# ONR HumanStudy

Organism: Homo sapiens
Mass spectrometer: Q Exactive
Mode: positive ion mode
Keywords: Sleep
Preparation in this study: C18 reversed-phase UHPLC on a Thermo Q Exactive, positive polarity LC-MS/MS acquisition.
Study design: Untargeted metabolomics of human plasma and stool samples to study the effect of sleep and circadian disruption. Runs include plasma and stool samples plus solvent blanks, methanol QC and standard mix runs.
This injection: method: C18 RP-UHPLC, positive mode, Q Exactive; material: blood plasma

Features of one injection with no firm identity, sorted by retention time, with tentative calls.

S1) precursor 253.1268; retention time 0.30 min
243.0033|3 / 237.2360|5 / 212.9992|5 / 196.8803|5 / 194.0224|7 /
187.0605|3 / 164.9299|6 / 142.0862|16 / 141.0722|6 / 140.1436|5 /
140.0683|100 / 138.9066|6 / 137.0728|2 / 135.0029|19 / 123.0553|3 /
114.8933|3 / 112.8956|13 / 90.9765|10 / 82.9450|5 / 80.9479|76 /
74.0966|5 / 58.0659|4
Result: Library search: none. No confident formula. By mass alone: 74.0966 C4H12N+.

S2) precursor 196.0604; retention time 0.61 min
190.9643|4 / 179.0703|13 / 174.9851|8 / 172.9526|11 / 161.0597|3 /
154.9438|2 / 150.0913|17 / 150.0076|2 / 149.0730|3 / 137.0598|19 (C8H9O2+) /
133.0648|7 / 122.0319|9 / 121.0285|100 (C7H5O2+)
Result: Ion formula C9H10NO4+; adduct and structure open. A better scan would help confirm this. Confidence 0.98.

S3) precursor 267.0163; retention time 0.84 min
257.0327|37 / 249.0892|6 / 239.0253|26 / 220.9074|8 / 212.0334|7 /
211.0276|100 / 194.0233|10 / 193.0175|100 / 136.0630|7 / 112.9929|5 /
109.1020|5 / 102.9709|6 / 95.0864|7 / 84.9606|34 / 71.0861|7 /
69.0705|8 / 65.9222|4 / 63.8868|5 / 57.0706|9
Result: Reads as metal adduct ion. Confidence 0.89.

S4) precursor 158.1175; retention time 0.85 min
158.1174|11 (C8H16NO2+ (precursor)) / 153.9558|7 / 146.9614|13 / 135.9454|9 / 131.9743|4 /
128.9508|18 / 125.9610|5 / 125.0026|12 / 118.0651|3 / 113.9637|8 /
113.1154|10 / 112.1121|100 (C7H14N+) / 106.9919|4 / 97.0076|4 / 95.0855|20 (C7H11+) /
90.9476|4 / 88.9684|4 / 74.0238|5 (C2H4NO2+) / 72.9373|4 / 69.0701|8 (C5H9+) /
56.0499|4 (C3H6N+) / 55.9348|15
Result: Ion C8H16NO2+, likely [M+H]+ of C8H15NO2; structure open. Class: Carboxylic acids and derivatives. Confidence 0.79.
Structure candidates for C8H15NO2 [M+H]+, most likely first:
  0.47 2-aminooct-5-enoic acid, CCC=CCCC(N)C(=O)O
  0.05 2-amino-6-methylhept-5-enoic acid, CC(C)=CCCC(N)C(=O)O
  0.05 5-propylpyrrolidine-2-carboxylic acid, CCCC1CCC(C(=O)O)N1
  0.43 none of these

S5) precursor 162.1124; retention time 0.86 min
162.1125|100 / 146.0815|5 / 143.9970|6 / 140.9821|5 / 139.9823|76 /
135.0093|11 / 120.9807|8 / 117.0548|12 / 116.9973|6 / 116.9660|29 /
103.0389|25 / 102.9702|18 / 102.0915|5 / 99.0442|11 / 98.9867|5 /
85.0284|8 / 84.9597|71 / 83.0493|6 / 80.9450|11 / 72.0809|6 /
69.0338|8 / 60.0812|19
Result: Ion formula C7H16NO3+; adduct and structure open. Much of the strong signal is not assigned to this ion.

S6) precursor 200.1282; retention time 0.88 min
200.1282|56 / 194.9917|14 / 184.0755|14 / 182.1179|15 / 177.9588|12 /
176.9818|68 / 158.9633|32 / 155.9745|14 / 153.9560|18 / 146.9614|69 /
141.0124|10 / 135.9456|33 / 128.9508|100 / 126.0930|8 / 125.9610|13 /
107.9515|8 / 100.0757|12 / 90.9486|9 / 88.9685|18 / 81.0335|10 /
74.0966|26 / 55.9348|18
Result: Tentative composition C10H18NO3+. This ion alone may not settle the call. Much of the strong signal is not assigned to this ion.

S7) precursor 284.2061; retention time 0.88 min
239.1485|100 (C10H23O6+) / 227.0334|8 / 193.0210|8 / 180.9478|7 / 163.1482|7 /
133.0859|55 (C6H13O3+) / 109.1014|8 (C8H13+) / 102.9708|11 / 95.0863|13 (C7H11+) / 89.0597|85 (C4H9O2+) /
84.9606|38 / 83.0858|9 (C6H11+) / 81.0704|7 (C6H9+) / 71.0861|8 (C5H11+) / 69.0706|28 (C5H9+) /
57.0707|15 (C4H9+) / 56.0150|7
Result: Ion C12H30NO6+, likely [M+NH4]+ of C12H26O6; structure open. Confidence 0.78.

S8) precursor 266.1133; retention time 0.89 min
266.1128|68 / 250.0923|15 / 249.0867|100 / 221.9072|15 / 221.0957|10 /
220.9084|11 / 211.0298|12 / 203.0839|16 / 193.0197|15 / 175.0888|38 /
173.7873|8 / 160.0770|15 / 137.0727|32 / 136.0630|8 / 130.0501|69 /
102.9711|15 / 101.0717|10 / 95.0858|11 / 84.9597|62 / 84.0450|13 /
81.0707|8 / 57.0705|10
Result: Ion formula C12H16N3O4+; adduct and structure open. This ion alone may not settle the call.

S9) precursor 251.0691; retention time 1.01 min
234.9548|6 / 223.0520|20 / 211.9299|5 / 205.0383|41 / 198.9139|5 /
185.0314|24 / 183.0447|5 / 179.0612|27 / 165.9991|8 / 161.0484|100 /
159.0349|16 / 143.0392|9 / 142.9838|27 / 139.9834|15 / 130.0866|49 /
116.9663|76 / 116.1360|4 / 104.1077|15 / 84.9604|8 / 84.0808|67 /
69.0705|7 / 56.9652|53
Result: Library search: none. No confident formula. By mass alone: 130.0866 C6H12NO2+, 104.1077 C5H14NO+, 84.0808 C5H10N+, 69.0705 C5H9+. Possible markers: 84.0808 (lysine or pipecolate immonium).

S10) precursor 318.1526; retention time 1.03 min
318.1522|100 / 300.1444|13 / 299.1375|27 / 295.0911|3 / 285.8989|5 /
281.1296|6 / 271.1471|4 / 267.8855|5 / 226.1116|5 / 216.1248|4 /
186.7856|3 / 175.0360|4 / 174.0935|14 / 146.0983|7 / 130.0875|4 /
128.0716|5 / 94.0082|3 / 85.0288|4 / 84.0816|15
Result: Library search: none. No confident formula. By mass alone: 85.0288 C4H5O2+, 84.0816 C5H10N+. Possible markers: 84.0816 (lysine or pipecolate immonium).

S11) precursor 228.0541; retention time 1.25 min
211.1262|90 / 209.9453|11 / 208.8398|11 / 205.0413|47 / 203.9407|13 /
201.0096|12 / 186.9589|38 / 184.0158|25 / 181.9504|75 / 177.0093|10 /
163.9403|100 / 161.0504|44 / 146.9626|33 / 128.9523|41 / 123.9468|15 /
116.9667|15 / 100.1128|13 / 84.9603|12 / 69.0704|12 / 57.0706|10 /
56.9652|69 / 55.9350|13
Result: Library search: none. No confident formula. By mass alone: 69.0704 C5H9+, 57.0706 C4H9+.

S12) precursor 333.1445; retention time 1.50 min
333.1456|66 (C17H21N2O5+ (precursor)) / 316.1405|12 (C17H20N2O4+•) / 315.1331|99 (C17H19N2O4+) / 303.8757|6 / 291.0977|23 (C14H15N2O5+) /
287.9897|6 / 287.1415|9 / 275.1127|9 / 274.1318|8 / 273.1229|100 (C15H17N2O3+) /
273.0957|10 / 273.0827|6 / 268.0772|8 / 256.1195|7 / 255.1163|42 /
224.0249|10 / 220.0841|12 (C11H12N2O3+•) / 175.0883|8 / 160.0777|12 / 157.0779|9 /
142.0165|6 / 130.0666|7
Result: Tentative composition C17H21N2O5+. Confidence 0.81.

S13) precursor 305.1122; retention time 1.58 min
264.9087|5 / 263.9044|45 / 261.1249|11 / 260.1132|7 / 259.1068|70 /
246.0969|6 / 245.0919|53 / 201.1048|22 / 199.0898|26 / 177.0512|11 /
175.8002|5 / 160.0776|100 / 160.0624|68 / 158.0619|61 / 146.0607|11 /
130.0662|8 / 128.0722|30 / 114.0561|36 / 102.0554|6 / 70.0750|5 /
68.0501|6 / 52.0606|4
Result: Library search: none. No confident formula. Precursor loses CH2O2 to 259.1068, C2H4O2 to 245.0919. By mass alone: 102.0554 C4H8NO2+, 68.0501 C4H6N+.

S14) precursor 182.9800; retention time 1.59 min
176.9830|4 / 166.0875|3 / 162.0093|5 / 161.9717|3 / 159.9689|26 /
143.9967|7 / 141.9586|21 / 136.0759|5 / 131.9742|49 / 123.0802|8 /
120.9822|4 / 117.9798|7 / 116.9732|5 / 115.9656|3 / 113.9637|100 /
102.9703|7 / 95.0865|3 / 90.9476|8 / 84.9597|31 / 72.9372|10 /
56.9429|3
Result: Reads as inorganic or metal-containing ion. Confidence 0.80.

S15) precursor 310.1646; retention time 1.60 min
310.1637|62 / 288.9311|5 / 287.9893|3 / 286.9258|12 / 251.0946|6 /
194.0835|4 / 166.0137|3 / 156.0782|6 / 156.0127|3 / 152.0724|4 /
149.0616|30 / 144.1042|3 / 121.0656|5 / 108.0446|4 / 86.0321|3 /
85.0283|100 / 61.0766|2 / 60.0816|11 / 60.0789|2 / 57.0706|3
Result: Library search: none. No confident formula. By mass alone: 121.0656 C8H9O+, 85.0283 C4H5O2+, 60.0816 C3H10N+. Possible markers: 85.0283 (the acylcarnitine marker).

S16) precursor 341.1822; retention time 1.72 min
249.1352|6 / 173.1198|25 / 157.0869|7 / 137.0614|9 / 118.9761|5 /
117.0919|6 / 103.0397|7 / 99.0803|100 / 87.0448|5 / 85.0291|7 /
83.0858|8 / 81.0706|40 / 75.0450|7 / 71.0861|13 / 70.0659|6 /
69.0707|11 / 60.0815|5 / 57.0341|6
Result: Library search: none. Ranked ion formulas (unconfirmed): C15H25N4O5+ (79% of fragment height). By mass alone: 103.0397 C4H7O3+, 87.0448 C4H7O2+, 85.0291 C4H5O2+, 83.0858 C6H11+, 81.0706 C6H9+, 71.0861 C5H11+, 70.0659 C4H8N+, 69.0707 C5H9+, 57.0341 C3H5O+.

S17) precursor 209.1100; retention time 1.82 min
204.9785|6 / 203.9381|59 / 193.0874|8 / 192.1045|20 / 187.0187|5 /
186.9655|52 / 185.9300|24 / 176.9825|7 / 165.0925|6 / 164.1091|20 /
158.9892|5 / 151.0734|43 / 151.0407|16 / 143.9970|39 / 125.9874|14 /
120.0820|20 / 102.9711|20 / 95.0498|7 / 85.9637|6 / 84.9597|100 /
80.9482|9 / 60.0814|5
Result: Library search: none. No confident formula.

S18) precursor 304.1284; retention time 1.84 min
273.1266|10 / 264.9068|4 / 263.9084|21 / 241.0987|4 / 226.8960|4 /
175.0879|5 / 159.1211|3 / 158.0610|4 / 154.1443|3 / 147.0778|16 /
131.0700|12 / 130.0651|100 (C9H8N+) / 130.0504|20 (C5H8NO3+) / 129.0672|13 / 125.0610|3 /
84.0449|5 (C4H6NO+) / 83.0613|3
Result: Ion C15H18N3O4+, likely [M+H]+ of C15H17N3O4; structure open. A better scan would help confirm this. Confidence 0.72.
Structure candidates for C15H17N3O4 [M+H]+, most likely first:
  0.10 indol-3-ylacetylglutamine, NC(=O)CCC(NC(=O)Cc1c[nH]c2ccccc12)C(=O)O
  0.90 none of these

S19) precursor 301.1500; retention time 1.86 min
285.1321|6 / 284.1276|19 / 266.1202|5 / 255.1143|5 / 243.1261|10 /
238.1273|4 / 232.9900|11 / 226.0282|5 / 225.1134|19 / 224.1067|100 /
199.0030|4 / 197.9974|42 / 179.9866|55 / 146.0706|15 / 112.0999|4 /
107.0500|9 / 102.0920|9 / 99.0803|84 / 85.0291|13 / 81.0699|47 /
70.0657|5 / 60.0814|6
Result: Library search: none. No confident formula. By mass alone: 102.0920 C5H12NO+, 85.0291 C4H5O2+, 81.0699 C6H9+, 60.0814 C3H10N+.

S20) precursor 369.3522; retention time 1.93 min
369.3508|100 (C27H45+ (precursor)) / 262.9922|11 / 208.0077|12 / 199.0296|14 / 189.1658|10 /
175.1500|35 / 161.1325|57 (C12H17+) / 149.1341|30 / 147.1168|77 (C11H15+) / 135.1168|54 (C10H15+) /
133.1023|12 / 133.0859|48 / 123.1174|20 (C9H15+) / 121.1026|24 / 109.1010|55 (C8H13+) /
107.0860|14 (C8H11+) / 95.0855|43 (C7H11+) / 93.0705|23 (C7H9+) / 89.0605|96 / 83.0861|13 (C6H11+) /
81.0706|26 (C6H9+) / 69.0706|12 (C5H9+)
Result: Ion C27H45+, likely [M+H-2H2O]+ of C27H48O2; structure open. Class: Steroids and steroid derivatives. Confidence 0.81.

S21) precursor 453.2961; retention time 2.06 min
354.2591|6 / 325.1216|7 / 184.9613|5 / 152.1085|28 / 123.1179|10 /
102.0913|100 (C5H12NO+) / 61.9387|5 / 55.9047|4 / 54.9484|5
Result: Tentative composition C24H41N2O6+. Confidence 0.59.
Structure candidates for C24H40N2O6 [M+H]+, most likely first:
  0.37 C=CCNC(=O)OC1CCC2(C)C(CC(=O)N3CCCC3CO)C(O)CCC2C1(C)CO
  0.63 none of these

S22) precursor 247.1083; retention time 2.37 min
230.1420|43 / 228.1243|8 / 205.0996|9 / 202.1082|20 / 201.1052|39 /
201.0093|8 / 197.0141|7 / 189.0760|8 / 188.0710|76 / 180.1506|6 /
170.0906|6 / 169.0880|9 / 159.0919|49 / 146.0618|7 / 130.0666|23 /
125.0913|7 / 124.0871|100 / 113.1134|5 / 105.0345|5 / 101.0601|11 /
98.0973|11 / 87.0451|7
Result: Tentative composition C13H15N2O3+. This ion alone may not settle the call.
